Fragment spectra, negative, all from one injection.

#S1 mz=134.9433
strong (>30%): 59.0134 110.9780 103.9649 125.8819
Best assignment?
Reads as inorganic or metal-containing ion. Estimated probability 0.65. The spectrum may be mixed. Elutes at 859 s. Energy setting: 35.

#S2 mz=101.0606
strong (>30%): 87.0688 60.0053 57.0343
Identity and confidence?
Ion formula C5H9O2-; adduct and structure open. This scan alone may not settle the call. The spectrum may be mixed. Elutes at 872 s. Energy setting: 35.

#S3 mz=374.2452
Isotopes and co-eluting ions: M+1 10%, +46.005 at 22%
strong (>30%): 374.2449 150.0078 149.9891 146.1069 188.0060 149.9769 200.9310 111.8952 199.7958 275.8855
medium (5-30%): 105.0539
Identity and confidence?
Best ion formula, uncertain: C21H32N3O3-. Another ion of the same compound would help confirm this. Some main peaks are unassigned, so the spectrum may be mixed. Elutes at 872 s. Energy setting: 35.

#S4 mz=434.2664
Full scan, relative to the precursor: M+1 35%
strong (>30%): 374.2444 [C21H32N3O3- loss of C2H4O2]
medium (5-30%): 419.7307 276.3080 59.0133 [C2H3O2-] 93.0804 375.2457 141.8629 66.0656
What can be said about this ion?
Best ion formula, uncertain: C23H36N3O5-. This scan alone may not settle the call. Estimated probability 0.87. Elutes at 884 s. Energy setting: 35.

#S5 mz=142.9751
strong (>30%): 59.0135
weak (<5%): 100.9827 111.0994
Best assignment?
Best ion formula, uncertain: C2H4ClO5-. Another ion of the same compound would help confirm this. Estimated probability 0.64. The spectrum may be mixed. Elutes at 906 s. Energy setting: 35.

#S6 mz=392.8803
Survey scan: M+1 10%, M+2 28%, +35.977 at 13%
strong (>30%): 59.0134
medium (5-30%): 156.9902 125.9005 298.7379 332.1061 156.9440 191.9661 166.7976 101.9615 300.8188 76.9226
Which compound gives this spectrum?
Reads as inorganic or metal-containing ion. Estimated probability 0.65. Elutes at 931 s. Energy setting: 35.

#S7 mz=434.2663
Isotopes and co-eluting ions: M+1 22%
strong (>30%): 374.2444 [C21H32N3O3- loss of C2H4O2]
medium (5-30%): 59.0135 [C2H3O2-] 375.2471 193.8246 250.9791 174.1453
weak (<5%): 125.0346 [C5H5N2O2-] 240.8832 51.0171 168.9383 106.1199 294.1530 219.9902 118.9524
Best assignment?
Best ion formula, uncertain: C23H36N3O5-. This scan alone may not settle the call. Estimated probability 0.69. Elutes at 931 s. Energy setting: 35.

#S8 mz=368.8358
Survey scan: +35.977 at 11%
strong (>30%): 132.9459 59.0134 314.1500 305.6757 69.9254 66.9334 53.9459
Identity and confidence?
Reads as inorganic or metal-containing ion. Estimated probability 0.65. Elutes at 952 s. Energy setting: 35.

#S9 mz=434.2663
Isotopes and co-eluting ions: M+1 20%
strong (>30%): 374.2445 [C21H32N3O3- loss of C2H4O2]
medium (5-30%): 59.0135 [C2H3O2-] 55.9041 199.2527 375.2465 69.8970
Annotation?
Likely formula C21H33N3O3 ([M+CH3COO]-, ion C23H36N3O5-). Likely class: Benzene and substituted derivatives. Estimated probability 0.78. Elutes at 961 s. Energy setting: 35.
Chance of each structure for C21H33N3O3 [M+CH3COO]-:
- CC(C)(C)C(=O)Nc1cc(NC(=O)C(C)(C)C)cc(NC(=O)C(C)(C)C)c1 (0.41)
- N-[3,5-bis(3-methylbutanoylamino)phenyl]-3-methylbutanamide, CC(C)CC(=O)Nc1cc(NC(=O)CC(C)C)cc(NC(=O)CC(C)C)c1 (0.04)
- other (0.55)

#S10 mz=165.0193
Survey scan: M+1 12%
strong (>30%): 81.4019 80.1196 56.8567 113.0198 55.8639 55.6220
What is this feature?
Best ion formula, uncertain: C8H5O4-. This scan alone may not settle the call. Some main peaks are unassigned, so the spectrum may be mixed. Elutes at 963 s. Energy setting: 35.

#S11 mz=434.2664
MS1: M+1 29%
strong (>30%): 374.2444 [C21H32N3O3- loss of C2H4O2]
medium (5-30%): 59.0134 [C2H3O2-] 375.2471 149.9977 150.0040 150.0101 292.2732 360.3764 417.8857 192.9625 285.8859 201.1467
What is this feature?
Best ion formula, uncertain: C23H36N3O5-. This scan alone may not settle the call. Estimated probability 0.87. Elutes at 1018 s. Energy setting: 35.

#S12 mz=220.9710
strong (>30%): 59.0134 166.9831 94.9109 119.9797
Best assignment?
Reads as inorganic or metal-containing ion. Estimated probability 0.65. Elutes at 1022 s. Energy setting: 35.

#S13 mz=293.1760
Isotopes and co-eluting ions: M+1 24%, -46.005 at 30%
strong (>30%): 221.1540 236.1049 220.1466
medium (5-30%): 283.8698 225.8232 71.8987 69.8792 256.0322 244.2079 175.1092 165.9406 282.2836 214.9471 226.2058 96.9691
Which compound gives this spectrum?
Ion formula C17H25O4-; adduct and structure open. Some main peaks are unassigned, so the spectrum may be mixed. Elutes at 1044 s. Energy setting: 35.

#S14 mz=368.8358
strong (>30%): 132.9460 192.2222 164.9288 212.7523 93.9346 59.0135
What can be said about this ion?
Reads as inorganic or metal-containing ion. Estimated probability 0.65. Elutes at 1046 s. Energy setting: 35.

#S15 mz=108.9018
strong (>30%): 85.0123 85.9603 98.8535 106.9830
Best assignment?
Reads as inorganic or metal-containing ion. Estimated probability 0.65. Elutes at 1050 s. Energy setting: 35.

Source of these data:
Source: Vibrio cholerae
MS platform: Thermo Fusion Orbitrap
Method: hilic neg
Strain: N16961 background
Material: bacterial cells
Sample: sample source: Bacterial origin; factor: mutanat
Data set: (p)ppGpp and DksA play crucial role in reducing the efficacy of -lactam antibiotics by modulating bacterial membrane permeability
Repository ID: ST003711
